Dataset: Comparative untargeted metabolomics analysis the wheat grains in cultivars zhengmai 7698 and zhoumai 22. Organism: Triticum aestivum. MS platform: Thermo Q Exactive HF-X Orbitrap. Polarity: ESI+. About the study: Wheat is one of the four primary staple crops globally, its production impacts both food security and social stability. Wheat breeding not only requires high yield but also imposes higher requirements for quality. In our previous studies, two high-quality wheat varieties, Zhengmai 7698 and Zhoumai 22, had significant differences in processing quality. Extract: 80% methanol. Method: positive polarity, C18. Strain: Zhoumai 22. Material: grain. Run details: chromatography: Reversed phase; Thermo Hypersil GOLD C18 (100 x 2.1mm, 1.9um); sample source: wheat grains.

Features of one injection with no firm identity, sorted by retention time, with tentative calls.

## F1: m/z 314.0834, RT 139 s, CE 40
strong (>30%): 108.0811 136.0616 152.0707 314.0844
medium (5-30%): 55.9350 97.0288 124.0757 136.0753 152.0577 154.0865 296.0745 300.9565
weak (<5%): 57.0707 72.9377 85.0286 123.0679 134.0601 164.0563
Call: Neutral losses: H2O to 296.0745. Low-mass fragments fit 154.0865 C8H12NO2+, 108.0811 C7H10N+, 97.0288 C5H5O2+, 85.0286 C4H5O2+, 57.0707 C4H9+. Formula: undetermined. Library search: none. The spectrum may be mixed.

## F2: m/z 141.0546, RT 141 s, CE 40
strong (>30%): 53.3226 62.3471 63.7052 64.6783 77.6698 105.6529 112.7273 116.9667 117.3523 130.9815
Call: Ion formula probably C7H9O3+. Another ion of the same compound would help confirm this. Some main peaks are unassigned, so the spectrum may be mixed. The spectrum may be mixed.

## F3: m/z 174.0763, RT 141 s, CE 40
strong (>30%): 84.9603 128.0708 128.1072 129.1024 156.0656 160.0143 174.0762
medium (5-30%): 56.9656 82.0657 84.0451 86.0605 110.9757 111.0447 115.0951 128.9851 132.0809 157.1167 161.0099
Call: Ion formula probably C7H12NO4+. Another ion of the same compound would help confirm this. The spectrum may be mixed.

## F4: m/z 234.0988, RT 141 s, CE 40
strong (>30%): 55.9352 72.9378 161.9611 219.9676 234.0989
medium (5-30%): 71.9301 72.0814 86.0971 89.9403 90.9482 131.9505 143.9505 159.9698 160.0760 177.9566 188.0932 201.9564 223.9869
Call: Ion formula probably C10H12N5O2+. Another ion of the same compound would help confirm this. Some main peaks are unassigned, so the spectrum may be mixed. The spectrum may be mixed.

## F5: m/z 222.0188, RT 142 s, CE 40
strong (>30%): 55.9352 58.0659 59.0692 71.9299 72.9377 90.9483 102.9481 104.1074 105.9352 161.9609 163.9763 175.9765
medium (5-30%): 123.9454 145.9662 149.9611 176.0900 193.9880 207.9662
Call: Likely inorganic or metal-containing ion. Estimated probability 0.80. The spectrum may be mixed.

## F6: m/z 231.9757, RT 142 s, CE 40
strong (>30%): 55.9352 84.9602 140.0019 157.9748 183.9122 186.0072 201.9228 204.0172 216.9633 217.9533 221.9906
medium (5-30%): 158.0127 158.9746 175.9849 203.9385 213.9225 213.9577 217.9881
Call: Likely inorganic or metal-containing ion. Estimated probability 0.80. The spectrum may be mixed.

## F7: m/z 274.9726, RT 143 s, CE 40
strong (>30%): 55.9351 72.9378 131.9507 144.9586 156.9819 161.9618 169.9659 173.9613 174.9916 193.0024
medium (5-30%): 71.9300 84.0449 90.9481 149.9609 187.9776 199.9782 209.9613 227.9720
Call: Likely inorganic or metal-containing ion. Estimated probability 0.65. The spectrum may be mixed.

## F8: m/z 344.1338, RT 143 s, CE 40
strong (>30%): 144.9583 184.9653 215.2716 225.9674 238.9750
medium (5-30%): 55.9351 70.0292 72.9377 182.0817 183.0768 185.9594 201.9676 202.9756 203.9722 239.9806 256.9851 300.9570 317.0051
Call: Reads as iron adduct ion (FeC9H28N4O6+). Estimated probability 0.66. The spectrum may be mixed.

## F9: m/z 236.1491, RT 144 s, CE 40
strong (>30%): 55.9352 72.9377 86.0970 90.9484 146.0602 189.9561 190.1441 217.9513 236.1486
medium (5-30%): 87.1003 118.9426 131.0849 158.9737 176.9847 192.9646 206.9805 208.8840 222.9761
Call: Ion formula probably C10H22NO5+. Some main peaks are unassigned, so the spectrum may be mixed. The spectrum may be mixed.

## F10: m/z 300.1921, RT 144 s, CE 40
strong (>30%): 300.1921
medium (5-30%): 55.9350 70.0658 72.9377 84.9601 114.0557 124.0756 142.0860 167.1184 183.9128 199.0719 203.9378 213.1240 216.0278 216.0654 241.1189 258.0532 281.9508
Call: Neutral losses: C3H9N to 241.1189. Low-mass fragments fit 167.1184 C9H15N2O+, 114.0557 C5H8NO2+, 70.0658 C4H8N+. Often a marker: 70.0658 (proline immonium); isomers are possible. Formula: undetermined. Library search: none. The spectrum may be mixed.

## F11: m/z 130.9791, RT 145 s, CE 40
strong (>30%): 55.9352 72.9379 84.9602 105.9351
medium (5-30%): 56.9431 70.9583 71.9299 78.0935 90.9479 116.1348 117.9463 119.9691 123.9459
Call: Likely inorganic or metal-containing ion. Estimated probability 0.80. The spectrum may be mixed.

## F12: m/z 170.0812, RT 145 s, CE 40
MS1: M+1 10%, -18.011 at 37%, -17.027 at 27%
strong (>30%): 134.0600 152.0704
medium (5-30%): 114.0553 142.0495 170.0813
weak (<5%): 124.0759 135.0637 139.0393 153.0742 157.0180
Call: Likely pyridoxine, Cc1ncc(CO)c(CO)c1O (C8H11NO3, [M+H]+). Likely class: Pyridines and derivatives. Estimated probability 0.89.
Chance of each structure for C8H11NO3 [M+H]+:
pyridoxine, Cc1ncc(CO)c(CO)c1O 89%
none of these 11%
Peak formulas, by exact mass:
m/z 114.0553 C5H8NO2+ loss of C3H4O
m/z 124.0759 C7H10NO+ loss of CH2O2
m/z 134.0600 C8H8NO+ loss of 2 H2O
m/z 142.0495 C6H8NO3+ loss of C2H4
m/z 152.0704 C8H10NO2+ loss of H2O
m/z 170.0813 precursor

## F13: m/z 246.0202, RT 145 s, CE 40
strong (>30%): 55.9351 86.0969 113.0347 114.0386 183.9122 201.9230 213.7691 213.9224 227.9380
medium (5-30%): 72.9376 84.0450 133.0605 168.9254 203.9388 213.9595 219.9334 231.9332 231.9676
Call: Likely inorganic or metal-containing ion. Estimated probability 0.80. The spectrum may be mixed.

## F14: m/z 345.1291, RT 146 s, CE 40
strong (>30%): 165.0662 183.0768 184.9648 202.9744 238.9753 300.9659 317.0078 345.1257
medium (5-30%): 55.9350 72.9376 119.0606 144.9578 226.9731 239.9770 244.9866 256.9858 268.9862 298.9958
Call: Ion formula probably C14H21N2O8+. Some main peaks are unassigned, so the spectrum may be mixed. The spectrum may be mixed.

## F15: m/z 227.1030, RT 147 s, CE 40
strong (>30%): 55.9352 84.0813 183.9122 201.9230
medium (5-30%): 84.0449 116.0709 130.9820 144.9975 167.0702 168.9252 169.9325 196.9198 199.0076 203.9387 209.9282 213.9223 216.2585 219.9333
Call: Ion formula probably C10H15N2O4+. This spectrum alone may not be enough to confirm it. Some main peaks are unassigned, so the spectrum may be mixed. The spectrum may be mixed.
